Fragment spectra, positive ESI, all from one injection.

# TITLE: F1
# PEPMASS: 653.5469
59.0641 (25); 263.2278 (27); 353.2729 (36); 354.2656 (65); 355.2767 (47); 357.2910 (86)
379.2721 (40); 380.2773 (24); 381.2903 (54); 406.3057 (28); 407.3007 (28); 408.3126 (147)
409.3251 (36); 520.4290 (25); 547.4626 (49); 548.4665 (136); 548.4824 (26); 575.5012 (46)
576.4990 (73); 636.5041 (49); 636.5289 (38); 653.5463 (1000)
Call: Mass differences fit C6H6 to 575.5012. No formula scored well. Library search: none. Retention 452 s.

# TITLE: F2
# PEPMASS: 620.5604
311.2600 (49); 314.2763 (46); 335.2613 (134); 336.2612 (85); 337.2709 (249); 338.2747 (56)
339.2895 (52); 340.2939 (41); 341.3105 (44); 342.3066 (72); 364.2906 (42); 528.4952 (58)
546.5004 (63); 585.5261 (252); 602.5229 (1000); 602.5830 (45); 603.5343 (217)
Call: C39H74NO4+; most likely C39H70O4 as [M+NH4]+. No structure assigned. Likely class: Glycerolipids. Confidence 0.95. Retention 459 s.
Peak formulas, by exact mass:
- 311.2600 = C19H35O3+
- 339.2895 = C21H39O3+
- 528.4952 = C32H66NO4+ (C7H8 lost)
- 585.5261 = C39H69O3+ (H2O + NH3 lost)
- 602.5229 = C39H70O4+•
- 603.5343 = C39H71O4+ (NH3 lost)

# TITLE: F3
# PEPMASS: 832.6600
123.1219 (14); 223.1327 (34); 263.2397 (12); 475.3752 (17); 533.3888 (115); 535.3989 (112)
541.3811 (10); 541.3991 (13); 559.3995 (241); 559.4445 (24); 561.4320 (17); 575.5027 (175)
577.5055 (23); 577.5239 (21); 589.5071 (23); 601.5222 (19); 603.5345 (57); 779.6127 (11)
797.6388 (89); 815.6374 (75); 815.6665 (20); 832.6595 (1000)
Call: Best ion formula, uncertain: C50H90NO8+. Confidence 0.68. Retention 468 s.
Peak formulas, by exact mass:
- 223.1327 = C13H19O3+
- 475.3752 = C30H51O4+
- 535.3989 = C32H55O6+
- 559.3995 = C34H55O6+
- 561.4320 = C31H61O8+
- 575.5027 = C37H67O4+
- 601.5222 = C39H69O4+
- 603.5345 = C39H71O4+
- 779.6127 = C50H83O6+ (2 H2O + NH3 lost)
- 815.6374 = C50H87O8+ (NH3 lost)
- 832.6595 = C50H90NO8+ precursor

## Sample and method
Source: Homo sapiens
Material: white adipose tissue
Method: positive ion mode
Treatment: vehicle control (untreated)
Data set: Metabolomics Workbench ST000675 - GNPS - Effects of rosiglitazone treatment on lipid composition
Tags: Metabolomics Workbench, ST000675, MS analysis
Accession: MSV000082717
